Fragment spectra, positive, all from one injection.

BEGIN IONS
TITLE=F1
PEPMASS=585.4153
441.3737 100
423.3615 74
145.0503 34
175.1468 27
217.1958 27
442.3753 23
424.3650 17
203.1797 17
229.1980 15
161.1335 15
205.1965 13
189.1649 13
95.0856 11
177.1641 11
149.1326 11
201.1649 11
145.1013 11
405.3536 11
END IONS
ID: Ion formula probably C36H57O6+. Estimated probability 0.86. It comes off at 558 s.
Assigned peaks: 441.3737 C30H49O2+ | 423.3615 C30H47O+ | 405.3536 C30H45+ | 217.1958 C16H25+ | 205.1965 C15H25+ | 203.1797 C15H23+ | 201.1649 C15H21+ | 189.1649 C14H21+ | 177.1641 C13H21+ | 161.1335 C12H17+ | 149.1326 C11H17+ | 145.1013 C11H13+ | 145.0503 C6H9O4+ | 95.0856 C7H11+

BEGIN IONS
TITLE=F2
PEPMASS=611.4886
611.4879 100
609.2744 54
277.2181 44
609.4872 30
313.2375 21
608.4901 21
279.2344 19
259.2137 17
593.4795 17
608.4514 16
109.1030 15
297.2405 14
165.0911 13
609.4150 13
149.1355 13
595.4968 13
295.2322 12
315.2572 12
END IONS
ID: Ion formula probably C36H67O7+. A better scan would help confirm this. It comes off at 571 s.

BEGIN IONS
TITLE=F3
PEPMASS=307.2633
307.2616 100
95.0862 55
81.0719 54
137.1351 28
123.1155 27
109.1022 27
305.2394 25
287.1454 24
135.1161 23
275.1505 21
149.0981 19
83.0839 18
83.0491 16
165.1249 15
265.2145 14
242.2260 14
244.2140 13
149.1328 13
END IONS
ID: Composition C20H35O2+; not identified further. Some main peaks are unassigned, so the spectrum may be mixed. It comes off at 562 s.

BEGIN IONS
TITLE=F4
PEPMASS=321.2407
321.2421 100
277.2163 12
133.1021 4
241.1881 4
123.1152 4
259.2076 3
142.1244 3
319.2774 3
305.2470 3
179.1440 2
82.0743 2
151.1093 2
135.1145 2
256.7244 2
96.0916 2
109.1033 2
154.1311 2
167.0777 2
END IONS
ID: Ion formula probably C18H34NaO3+. It comes off at 578 s.

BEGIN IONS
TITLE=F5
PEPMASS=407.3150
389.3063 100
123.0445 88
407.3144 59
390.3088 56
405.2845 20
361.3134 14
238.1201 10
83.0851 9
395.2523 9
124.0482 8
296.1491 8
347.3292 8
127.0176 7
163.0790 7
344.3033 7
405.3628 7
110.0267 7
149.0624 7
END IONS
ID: Likely formula C25H42O4 ([M+H]+, ion C25H43O4+). Estimated probability 0.83. It comes off at 555 s.
Assigned peaks: 407.3144 C25H43O4+ precursor | 389.3063 C25H41O3+ | 123.0445 C7H7O2+ | 83.0851 C6H11+

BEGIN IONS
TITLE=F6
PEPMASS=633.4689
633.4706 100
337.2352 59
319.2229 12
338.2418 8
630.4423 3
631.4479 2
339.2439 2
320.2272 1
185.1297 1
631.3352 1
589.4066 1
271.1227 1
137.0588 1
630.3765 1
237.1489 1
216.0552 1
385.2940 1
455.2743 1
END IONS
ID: Ion formula probably C36H66NaO7+. Estimated probability 0.71. It comes off at 560 s.
Structure candidates for C36H66O7 [M+Na]+, most likely first: 0.06 CCCCCC=CCC(O)C(O)CCCCCCCC(=O)OC(CCCCCCCC(=O)O)C(O)CC=CCCCCC (in silico) | 0.03 CCCCCC=CCC(O)C(O)CCCCCCCC(=O)OC(CC=CCCCCC)C(O)CCCCCCCC(=O)O (in silico) | 0.03 CCCCCCC(O)CC=CCCCCCCC(O)C(=O)OC(CCCCCCC=CCC(O)CCCCCC)C(=O)O (in silico) | 0.88 none of these
Assigned peaks: 633.4706 C36H66NaO7+ precursor | 337.2352 C18H34NaO4+

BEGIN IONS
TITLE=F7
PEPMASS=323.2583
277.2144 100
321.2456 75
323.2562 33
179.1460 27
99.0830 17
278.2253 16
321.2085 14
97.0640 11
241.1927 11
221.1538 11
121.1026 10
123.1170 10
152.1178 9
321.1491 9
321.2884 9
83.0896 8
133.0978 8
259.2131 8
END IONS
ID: Ion formula probably C20H35O3+. It comes off at 581 s.

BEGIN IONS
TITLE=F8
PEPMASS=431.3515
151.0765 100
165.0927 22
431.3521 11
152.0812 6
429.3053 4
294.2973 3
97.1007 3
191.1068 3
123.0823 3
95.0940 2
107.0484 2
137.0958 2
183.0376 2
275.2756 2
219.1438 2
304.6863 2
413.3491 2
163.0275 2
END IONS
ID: Likely formula C28H46O3 ([M+H]+, ion C28H47O3+). A better scan would help confirm this. Estimated probability 0.79. It comes off at 559 s.
Structure candidates for C28H46O3 [M+H]+, most likely first: 0.07 Cc1c(O)cc2c(c1C)OC(C)(C(=O)CCC(C)CCCC(C)CCCC(C)C)CC2 (in silico) | 0.04 Cc1c(O)cc2c(c1C)OC(C)(CCCC(C)CCCC(C)CCCC(C)C)CC2=O | 0.89 none of these
Assigned peaks: 431.3521 C28H47O3+ precursor | 151.0765 C9H11O2+

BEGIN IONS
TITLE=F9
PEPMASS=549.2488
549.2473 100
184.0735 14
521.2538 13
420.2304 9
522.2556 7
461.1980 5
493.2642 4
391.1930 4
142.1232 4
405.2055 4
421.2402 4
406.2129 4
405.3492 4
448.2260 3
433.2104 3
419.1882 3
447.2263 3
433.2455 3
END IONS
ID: Mass differences fit CO to 521.2538. Fragments with one fitting formula: 142.1232 C8H16NO+. It comes off at 563 s.

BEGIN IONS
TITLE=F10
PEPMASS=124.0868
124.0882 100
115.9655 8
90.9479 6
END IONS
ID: Composition C6H10N3+; not identified further. A better scan would help confirm this. It comes off at 566 s.

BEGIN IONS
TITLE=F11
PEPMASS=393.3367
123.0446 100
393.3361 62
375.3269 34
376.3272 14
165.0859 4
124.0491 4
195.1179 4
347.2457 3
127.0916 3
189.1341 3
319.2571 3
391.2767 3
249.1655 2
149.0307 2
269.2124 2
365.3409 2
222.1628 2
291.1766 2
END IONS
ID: Likely formula C25H44O3 ([M+H]+, ion C25H45O3+). Estimated probability 0.89. It comes off at 580 s.
Assigned peaks: 393.3361 C25H45O3+ precursor | 375.3269 C25H43O2+ | 123.0446 C7H7O2+

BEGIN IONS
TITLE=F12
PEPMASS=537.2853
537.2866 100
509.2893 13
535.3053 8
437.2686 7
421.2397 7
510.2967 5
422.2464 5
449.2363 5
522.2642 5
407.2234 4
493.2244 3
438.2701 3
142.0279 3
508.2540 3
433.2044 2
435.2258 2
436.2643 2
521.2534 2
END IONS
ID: Likely formula C33H36N4O3 ([M+H]+, ion C33H37N4O3+). Class: Tetrapyrroles and derivatives. Estimated probability 0.79. It comes off at 576 s.
Assigned peaks: 537.2866 C33H37N4O3+ precursor | 522.2642 C32H34N4O3+• | 521.2534 C32H33N4O3+ | 509.2893 C32H37N4O2+ | 493.2244 C30H29N4O3+ | 449.2363 C29H29N4O+ | 436.2643 C31H34NO+ | 433.2044 C28H25N4O+ | 421.2397 C28H29N4+ | 407.2234 C27H27N4+

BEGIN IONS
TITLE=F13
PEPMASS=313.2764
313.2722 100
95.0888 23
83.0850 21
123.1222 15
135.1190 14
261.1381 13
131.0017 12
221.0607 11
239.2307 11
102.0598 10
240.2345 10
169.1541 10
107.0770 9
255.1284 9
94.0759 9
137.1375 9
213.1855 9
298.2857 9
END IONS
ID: Fragments with one fitting formula: 83.0850 C6H11+. It comes off at 565 s.

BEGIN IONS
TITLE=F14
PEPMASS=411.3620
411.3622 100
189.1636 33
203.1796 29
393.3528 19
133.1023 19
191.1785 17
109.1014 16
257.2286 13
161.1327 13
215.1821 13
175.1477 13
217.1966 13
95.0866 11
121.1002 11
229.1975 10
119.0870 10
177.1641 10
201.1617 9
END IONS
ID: Likely formula C29H46O ([M+H]+, ion C29H47O+). Estimated probability 0.84. It comes off at 581 s.
Structure candidates for C29H46O [M+H]+, most likely first: 0.29 CC1(C)CCC2CCC3(C)C(=CCC4C5(C)CCC(=O)C(C)(C)C5CCC43C)C2C1 | 0.03 CC1CCC2(C)CCC3(C)C(=CCC4C5(C)CCC(=O)C(C)C5CCC43C)C2C1C | 0.68 none of these
Assigned peaks: 411.3622 C29H47O+ precursor | 393.3528 C29H45+ | 217.1966 C16H25+ | 203.1796 C15H23+ | 189.1636 C14H21+ | 177.1641 C13H21+ | 175.1477 C13H19+ | 161.1327 C12H17+ | 133.1023 C10H13+ | 109.1014 C8H13+ | 95.0866 C7H11+

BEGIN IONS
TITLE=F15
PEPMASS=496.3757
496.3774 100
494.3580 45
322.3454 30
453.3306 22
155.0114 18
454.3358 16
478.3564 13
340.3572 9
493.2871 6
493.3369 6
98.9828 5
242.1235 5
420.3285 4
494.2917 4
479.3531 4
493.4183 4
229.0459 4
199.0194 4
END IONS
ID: Ion formula probably C25H55NO6P+. A better scan would help confirm this. It comes off at 569 s.

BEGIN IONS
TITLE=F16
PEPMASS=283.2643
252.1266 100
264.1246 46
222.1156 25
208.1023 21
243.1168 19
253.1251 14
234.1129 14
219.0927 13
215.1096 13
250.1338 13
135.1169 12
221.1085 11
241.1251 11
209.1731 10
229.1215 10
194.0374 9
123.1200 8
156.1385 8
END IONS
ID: Ion formula probably C18H35O2+. A better scan would help confirm this. Some main peaks are unassigned, so the spectrum may be mixed. It comes off at 570 s.

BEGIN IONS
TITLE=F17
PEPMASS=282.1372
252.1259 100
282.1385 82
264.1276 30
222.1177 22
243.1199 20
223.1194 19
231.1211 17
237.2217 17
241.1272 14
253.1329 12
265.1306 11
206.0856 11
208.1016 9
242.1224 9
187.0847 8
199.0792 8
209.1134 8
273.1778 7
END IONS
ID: Mass differences fit H2O to 264.1276, CH2O to 252.1259. Tentative formulas, best first: C14H21ClN3O+ 0.11; C11H24NO5S+ 0.09. It comes off at 569 s.

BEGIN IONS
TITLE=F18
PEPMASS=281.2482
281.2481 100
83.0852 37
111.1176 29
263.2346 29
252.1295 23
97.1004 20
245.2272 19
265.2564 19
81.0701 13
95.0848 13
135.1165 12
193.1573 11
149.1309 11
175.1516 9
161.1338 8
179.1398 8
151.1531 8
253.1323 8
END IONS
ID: Composition C18H33O2+; not identified further. A better scan would help confirm this. It comes off at 575 s.

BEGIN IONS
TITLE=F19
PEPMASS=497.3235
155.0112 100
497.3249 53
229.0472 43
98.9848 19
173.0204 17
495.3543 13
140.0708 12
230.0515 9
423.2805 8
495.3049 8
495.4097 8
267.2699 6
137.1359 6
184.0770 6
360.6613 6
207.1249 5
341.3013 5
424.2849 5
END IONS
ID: Tentatively the lipid LPG O-18:1 (C24H49O8P, [M+H]+). Estimated probability 0.62. It comes off at 556 s.
Assigned peaks: 497.3249 C24H50O8P+ precursor | 267.2699 C18H35O+ | 229.0472 C6H14O7P+ | 173.0204 C3H10O6P+ | 155.0112 C3H8O5P+ | 98.9848 H4O4P+

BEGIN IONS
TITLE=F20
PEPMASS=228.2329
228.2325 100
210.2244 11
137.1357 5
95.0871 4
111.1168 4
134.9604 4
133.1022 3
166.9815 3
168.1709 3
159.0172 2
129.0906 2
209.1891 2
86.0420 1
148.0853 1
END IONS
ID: Ion formula probably C14H30NO+. A better scan would help confirm this. It comes off at 581 s.

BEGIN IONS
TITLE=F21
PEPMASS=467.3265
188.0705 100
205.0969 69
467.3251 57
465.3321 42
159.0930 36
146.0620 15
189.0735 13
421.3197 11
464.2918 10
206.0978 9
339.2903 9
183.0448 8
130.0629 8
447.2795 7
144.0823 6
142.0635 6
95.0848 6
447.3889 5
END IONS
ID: Probably FA 18:2 amide of tryptophan, C29H42N2O3, as [M+H]+. A better scan would help confirm this. Estimated probability 0.70. It comes off at 569 s.
Assigned peaks: 467.3251 C29H43N2O3+ precursor | 421.3197 C28H41N2O+ | 339.2903 C21H39O3+ | 205.0969 C11H13N2O2+ | 188.0705 C11H10NO2+ | 183.0448 C12H7O2+ | 159.0930 C10H11N2+ | 95.0848 C7H11+

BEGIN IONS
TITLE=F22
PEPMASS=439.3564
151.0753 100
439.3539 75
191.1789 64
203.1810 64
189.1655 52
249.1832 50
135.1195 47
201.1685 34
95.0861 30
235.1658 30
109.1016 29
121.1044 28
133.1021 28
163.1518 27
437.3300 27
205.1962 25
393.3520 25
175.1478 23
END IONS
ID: Mass differences fit CH2O2 to 393.3520. Fragments with one fitting formula: 133.1021 C10H13+, 109.1016 C8H13+, 95.0861 C7H11+. It comes off at 560 s.

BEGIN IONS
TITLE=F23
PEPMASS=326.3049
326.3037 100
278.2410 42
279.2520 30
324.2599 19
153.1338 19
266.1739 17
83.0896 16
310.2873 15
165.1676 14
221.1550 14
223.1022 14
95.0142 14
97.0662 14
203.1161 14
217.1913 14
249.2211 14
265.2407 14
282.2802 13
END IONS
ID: Ion formula probably C20H40NO2+. Some main peaks are unassigned, so the spectrum may be mixed. It comes off at 563 s.

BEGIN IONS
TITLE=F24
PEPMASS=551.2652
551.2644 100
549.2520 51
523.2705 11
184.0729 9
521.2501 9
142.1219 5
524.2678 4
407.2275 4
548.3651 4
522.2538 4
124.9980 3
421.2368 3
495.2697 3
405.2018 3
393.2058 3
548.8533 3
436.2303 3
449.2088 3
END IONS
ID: Ion formula probably C33H35N4O4+. It comes off at 569 s.

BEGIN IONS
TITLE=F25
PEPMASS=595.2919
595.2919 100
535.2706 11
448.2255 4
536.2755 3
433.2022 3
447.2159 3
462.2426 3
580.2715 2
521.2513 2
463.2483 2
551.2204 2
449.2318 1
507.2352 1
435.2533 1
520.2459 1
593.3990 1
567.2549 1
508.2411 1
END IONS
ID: Ion formula probably C35H39N4O5+. Estimated probability 0.56. It comes off at 566 s.
Assigned peaks: 595.2919 C35H39N4O5+ precursor | 580.2715 C34H36N4O5+• | 535.2706 C33H35N4O3+ | 520.2459 C32H32N4O3+• | 447.2159 C28H31O5+

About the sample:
Organism or sample type: Mus musculus
Mass spectrometer: maXis
Preparation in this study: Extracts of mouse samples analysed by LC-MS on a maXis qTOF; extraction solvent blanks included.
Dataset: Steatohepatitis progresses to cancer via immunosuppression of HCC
